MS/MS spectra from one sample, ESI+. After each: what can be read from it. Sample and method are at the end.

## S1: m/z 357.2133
115.0858	20	C5H11N2O+
120.0791	16
129.1014	92	C6H13N2O+
130.0489	18	C5H8NO3+
148.0589	26	C5H10NO4+
181.1315	15
183.1492	17	C10H19N2O+
197.1270	15	C10H17N2O2+
198.1212	34
210.1588	15	C11H20N3O+
226.1178	100	C10H16N3O3+
227.1193	15
228.1694	20	C11H22N3O2+
339.2026	23	C16H27N4O4+ loss of H2O
Annotation?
Likely formula C16H28N4O5 ([M+H]+, ion C16H29N4O5+). It comes off at 233 s.
Ranked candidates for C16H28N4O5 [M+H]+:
0.16 Pro-Gln-Ile, CCC(C)C(NC(=O)C(CCC(N)=O)NC(=O)C1CCCN1)C(=O)O
0.84 not listed

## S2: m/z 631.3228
147.0760	12	C5H11N2O3+
227.1080	9
229.1543	17	C11H21N2O3+
240.1333	7	C11H18N3O3+
244.1284	100
245.1309	16
255.1081	13
272.1351	14
369.1921	6	C16H33O7S+
387.2006	7
391.1965	8
518.2389	10
614.2958	9	C26H44N7O8S+ loss of NH3
631.3228	74	precursor
Which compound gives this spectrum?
Likely formula C26H46N8O8S ([M+H]+, ion C26H47N8O8S+). A better scan would help confirm this. It comes off at 239 s.

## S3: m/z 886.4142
244.1298	7	C11H14N7+
324.1549	24
409.2455	6
437.2388	15
522.2192	8
551.2837	9
573.2844	7
635.3016	6
653.3127	20
654.3168	6
670.3397	100
671.3431	34
672.3459	7
886.4127	20	precursor
What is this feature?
Likely formula C37H59N9O16 ([M+H]+, ion C37H60N9O16+). It comes off at 239 s.

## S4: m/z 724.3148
185.0912	32	C8H13N2O3+
217.0820	40	C9H9N6O+
226.1185	15	C10H16N3O3+
235.1069	19	C12H15N2O3+
253.1182	26
288.1182	24
314.1482	24	C17H20N3O3+
331.1618	19
332.1621	19	C22H22NO2+
428.2140	100
429.2162	21
437.2025	85
438.2068	21
508.2430	18
What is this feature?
Likely formula C31H45N7O13 ([M+H]+, ion C31H46N7O13+). Class: Polypeptides. It comes off at 247 s.
Ranked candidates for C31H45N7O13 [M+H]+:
0.16 CC(NC(=O)C(CCC(=O)O)NC(=O)C(N)CO)C(=O)N1CCCC1C(=O)NC(CO)C(=O)NC(Cc1ccccc1)C(=O)NC(CO)C(=O)O (in silico)
0.04 CC(NC(=O)C(CO)NC(=O)C(N)CCC(=O)O)C(=O)N1CCCC1C(=O)NC(CO)C(=O)NC(Cc1ccccc1)C(=O)NC(CO)C(=O)O (in silico)
0.80 not listed

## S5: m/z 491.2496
120.0802	4	C8H10N+
136.0748	28	C8H10NO+
183.1481	3
199.1070	7	C9H15N2O3+
217.1330	4
227.1024	9	C10H15N2O4+
229.1173	6	C10H17N2O4+
229.1541	100	C11H21N2O3+
230.1574	13
235.1439	15	C13H19N2O2+
263.1390	8
344.1801	7	C15H26N3O6+
What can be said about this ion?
Ion formula probably C24H35N4O7+. It comes off at 265 s.

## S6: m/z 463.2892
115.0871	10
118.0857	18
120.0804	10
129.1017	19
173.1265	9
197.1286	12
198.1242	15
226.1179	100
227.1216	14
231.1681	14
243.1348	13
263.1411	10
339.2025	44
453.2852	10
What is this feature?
Small ions: 129.1017 C6H13N2O+, 120.0804 C8H10N+, 118.0857 C5H12NO2+. Formula: undetermined. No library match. It comes off at 271 s.

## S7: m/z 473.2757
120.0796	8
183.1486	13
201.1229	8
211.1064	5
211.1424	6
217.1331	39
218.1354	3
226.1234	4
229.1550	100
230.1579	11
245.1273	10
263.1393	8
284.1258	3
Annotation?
Likely formula C25H36N4O5 ([M+H]+, ion C25H37N4O5+). It comes off at 288 s.

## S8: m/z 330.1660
106.0526	11	C6H6N2+•
110.0731	9
116.0695	7	C5H10NO2+
120.0803	8	C8H10N+
129.0655	10	C5H9N2O2+
141.0669	21
144.0773	10
169.1338	18	C9H17N2O+
171.0759	7	C7H11N2O3+
197.1278	100	C10H17N2O2+
198.1340	18
201.1213	13
225.1243	8
305.1674	7
Identity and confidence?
Likely formula C14H23N3O6 ([M+H]+, ion C14H24N3O6+). It comes off at 289 s.

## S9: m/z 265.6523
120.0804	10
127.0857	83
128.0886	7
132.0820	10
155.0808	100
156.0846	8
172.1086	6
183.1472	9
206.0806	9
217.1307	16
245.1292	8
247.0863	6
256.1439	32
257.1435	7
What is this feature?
Formula: undetermined. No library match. It comes off at 289 s.

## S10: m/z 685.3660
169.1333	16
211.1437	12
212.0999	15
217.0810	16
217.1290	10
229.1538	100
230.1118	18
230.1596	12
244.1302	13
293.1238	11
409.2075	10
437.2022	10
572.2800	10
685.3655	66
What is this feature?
Small ions: 169.1333 C9H17N2O+. Formula: undetermined. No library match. It comes off at 299 s.

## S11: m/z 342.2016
132.1012	17	C6H14NO2+
138.0918	19
183.1115	100	C9H15N2O2+
185.1042	18
197.1275	45	C10H17N2O2+
211.1810	21
212.1171	64	C13H14N3+
212.1821	18
213.1216	20
214.1223	15
239.1736	27	C13H23N2O2+
245.1270	17	C14H17N2O2+ loss of C2H11NO3
280.1771	16	C15H24N2O3+•
325.2030	16
Which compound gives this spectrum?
Likely formula C16H27N3O5 ([M+H]+, ion C16H28N3O5+). It comes off at 316 s.

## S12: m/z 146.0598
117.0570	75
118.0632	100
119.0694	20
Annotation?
Ion formula probably C9H8NO+. This spectrum alone may not be enough to confirm it. It comes off at 340 s.

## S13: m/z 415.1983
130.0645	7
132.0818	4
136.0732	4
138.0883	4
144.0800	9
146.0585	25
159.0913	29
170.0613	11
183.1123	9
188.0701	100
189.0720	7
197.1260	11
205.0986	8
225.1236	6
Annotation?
Small ions: 159.0913 C10H11N2+, 144.0800 C10H10N+, 130.0645 C9H8N+. Often a marker: 159.0913 (tryptophan immonium); isomers are possible. Formula: undetermined. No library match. It comes off at 342 s.

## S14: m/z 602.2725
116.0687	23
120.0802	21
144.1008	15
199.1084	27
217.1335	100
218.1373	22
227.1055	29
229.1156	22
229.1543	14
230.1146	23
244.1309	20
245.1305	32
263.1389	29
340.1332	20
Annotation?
Small ions: 120.0802 C8H10N+. Often a marker: 120.0802 (phenylalanine immonium); isomers are possible. Formula: undetermined. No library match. It comes off at 345 s.

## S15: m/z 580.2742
171.0618	4	C6H12NaO4+
183.1456	7	C8H20N2NaO+
197.1270	5	C10H17N2O2+
199.1078	4	C12H16NaO+
229.1553	17	C14H22NaO+
230.1154	5
312.1547	7
324.1340	9
325.1349	6	C13H22N2NaO6+
370.1333	10
397.2131	8
467.1886	97
468.1882	22
580.2722	100	precursor
Identity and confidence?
Likely formula C28H39N5O7 ([M+Na]+, ion C28H39N5NaO7+). A better scan would help confirm this. It comes off at 355 s.
Ranked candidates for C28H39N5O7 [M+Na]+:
0.12 CCC(C)C(NC(=O)C1CCCN1C(=O)C(Cc1ccccc1)NC(=O)C(C)NC(=O)C1CCC(=O)N1)C(=O)O (in silico)
0.05 CC(C)CC(NC(=O)C1CCCN1C(=O)C(Cc1ccccc1)NC(=O)C(C)NC(=O)C1CCC(=O)N1)C(=O)O (in silico)
0.83 not listed

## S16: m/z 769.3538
120.0802	7	C8H10N+
183.1489	8	C10H19N2O+
212.1000	7	C7H15N3NaO3+
229.1569	28	C16H21O+
230.1113	9
241.0839	8
244.1305	23	C13H19NNaO2+
245.1313	11
398.1704	8
440.2612	7
534.2194	8
672.2907	16	C37H42N3O9+ loss of C2H8N3Na
673.3228	8	C37H45N4O8+ loss of C2H5N2NaO
769.3516	100	precursor
What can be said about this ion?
Ion formula probably C39H50N6NaO9+. Another ion of the same compound would help confirm this. It comes off at 360 s.

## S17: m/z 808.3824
147.0770	7	C8H12NaO+
212.1022	8	C9H14N3O3+
215.1400	13	C13H20NaO+
226.1210	9	C15H16NO+
227.0995	15
229.1502	8
230.1133	9
244.1322	19	C15H18NO2+
344.1808	16
437.2137	9
566.2578	35
567.2574	9
709.3215	21
808.3801	100	precursor
Annotation?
Likely formula C38H55N7O11 ([M+Na]+, ion C38H55N7NaO11+). Another ion of the same compound would help confirm this. It comes off at 362 s.

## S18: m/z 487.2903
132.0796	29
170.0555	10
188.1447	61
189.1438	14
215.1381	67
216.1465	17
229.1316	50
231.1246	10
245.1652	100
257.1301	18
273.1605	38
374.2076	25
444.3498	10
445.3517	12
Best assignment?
Ion formula probably C26H39N4O5+. A better scan would help confirm this. It comes off at 370 s.

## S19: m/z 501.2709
98.0584	19
115.0827	8
126.0537	27	C6H8NO2+
184.0755	8	C12H10NO+
187.1453	8
197.1279	7	C10H17N2O2+
224.1400	10
229.1533	100	C11H21N2O3+
230.1600	11
245.1303	26	C19H17+
255.1196	8
259.0880	8
261.1281	7
416.2780	7
What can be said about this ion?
Ion formula probably C26H37N4O6+. A better scan would help confirm this. It comes off at 371 s.

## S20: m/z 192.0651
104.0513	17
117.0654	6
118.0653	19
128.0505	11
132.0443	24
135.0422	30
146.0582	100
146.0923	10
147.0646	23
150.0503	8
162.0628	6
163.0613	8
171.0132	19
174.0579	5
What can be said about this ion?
Likely formula C10H9NO3 ([M+H]+, ion C10H10NO3+). It comes off at 389 s.

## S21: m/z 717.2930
195.0749	28	C9H11N2O3+
197.1294	38
213.0855	37	C9H13N2O4+
225.1232	35	C11H17N2O3+
227.0657	32
229.1568	27	C16H21O+
241.0838	33
243.1332	29
245.0750	100	C9H13N2O6+
246.0797	29
259.0967	36	C16H11N4+
354.1675	76	C21H24NO4+
457.1593	28	C11H29N4O15+
483.2039	54
Best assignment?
Likely formula C29H44N6O15 ([M+H]+, ion C29H45N6O15+). A better scan would help confirm this. It comes off at 402 s.

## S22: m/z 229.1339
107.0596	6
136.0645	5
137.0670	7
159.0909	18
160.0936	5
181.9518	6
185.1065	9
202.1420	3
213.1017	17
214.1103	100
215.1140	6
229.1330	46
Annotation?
Ion formula probably C14H17N2O+. A better scan would help confirm this. It comes off at 408 s.

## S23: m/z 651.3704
147.0763	14	C5H11N2O3+
169.1312	4
197.1274	8	C10H17N2O2+
201.1250	4
211.1494	4
227.1012	9	C10H15N2O4+
244.1290	100	C10H18N3O4+
245.1324	15
284.1230	4	C12H18N3O5+
309.1830	20	C21H25O2+
310.1849	7
310.2131	5
323.1523	4	C23H19N2+
408.2538	4
Which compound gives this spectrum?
Likely formula C31H50N6O9 ([M+H]+, ion C31H51N6O9+). It comes off at 411 s.

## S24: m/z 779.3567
217.1225	4
229.1226	4
231.0471	3
241.0779	4
244.1282	6	C10H18N3O4+
354.1722	3	C13H25N5NaO5+
511.2111	5
551.2591	3
610.2835	3
662.2858	4
680.2913	38	C34H42N5O10+ loss of C3H10NNaO
681.2886	9
682.2966	5
779.3594	100	precursor
What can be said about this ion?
Ion formula probably C37H52N6NaO11+. Another ion of the same compound would help confirm this. It comes off at 412 s.

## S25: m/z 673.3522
197.1237	3	C5H17N4O4+
229.1530	4	C11H21N2O3+
245.1142	5
266.1161	4	C17H16NO2+
267.1324	4
445.2099	3
462.2356	8
545.2924	19
546.3016	8
628.3326	14
629.3370	3
656.3289	5
657.3423	4
673.3526	100	precursor
Identity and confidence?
Likely formula C31H50N6O9 ([M+Na]+, ion C31H50N6NaO9+). A better scan would help confirm this. It comes off at 413 s.

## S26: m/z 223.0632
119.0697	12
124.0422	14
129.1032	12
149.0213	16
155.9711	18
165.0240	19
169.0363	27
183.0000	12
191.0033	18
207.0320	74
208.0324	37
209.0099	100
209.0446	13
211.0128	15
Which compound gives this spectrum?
Likely metal adduct ion. It comes off at 416 s.

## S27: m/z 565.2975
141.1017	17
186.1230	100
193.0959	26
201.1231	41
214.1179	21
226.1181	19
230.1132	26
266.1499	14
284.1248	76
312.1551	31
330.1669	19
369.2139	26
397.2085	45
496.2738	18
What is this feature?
Small ions: 141.1017 C7H13N2O+. Ranked ion formulas (unconfirmed): C26H41N6O8+ (96% of fragment height). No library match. It comes off at 433 s.

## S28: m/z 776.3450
136.0756	16	C8H10NO+
159.0771	19
197.1266	10
203.1020	100	C8H15N2O4+
204.1044	10
225.1238	18
294.1433	7	C14H20N3O4+
340.1480	13	C15H22N3O6+
366.1641	14
383.1931	26
384.1960	6
411.1880	69
412.1905	20
574.2465	8
Identity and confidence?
Likely formula C35H49N7O13 ([M+H]+, ion C35H50N7O13+). Class: Polypeptides. It comes off at 436 s.

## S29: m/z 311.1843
111.0433	11	C6H7O2+
146.0606	10
148.1057	6
164.0317	8
177.9130	6
180.0585	6
181.0482	7	C9H9O4+
181.0724	6
185.0692	20
186.0126	6
209.1167	100	C12H17O3+
210.1185	12
213.0643	8
237.1087	12
What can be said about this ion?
Likely formula C17H26O5 ([M+H]+, ion C17H27O5+). A better scan would help confirm this. It comes off at 444 s.

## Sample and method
Species: Staphylococcus aureus
Acquired on: maXis
Preparation in this study: Supernatant freeze-dried, extracted with methanol-water (4:1); UPLC C18 Kinetex 1.7 um 50x2.1 mm, maXis Q-TOF, ESI positive.
Treatment: monoculture
Medium: BHI broth, anaerobic
Time: day 8
Strain: JE2
Extract: methanol-water (4:1)
Material: culture supernatant
Study: C.acnes and S.aureus BHI coculture
Accession: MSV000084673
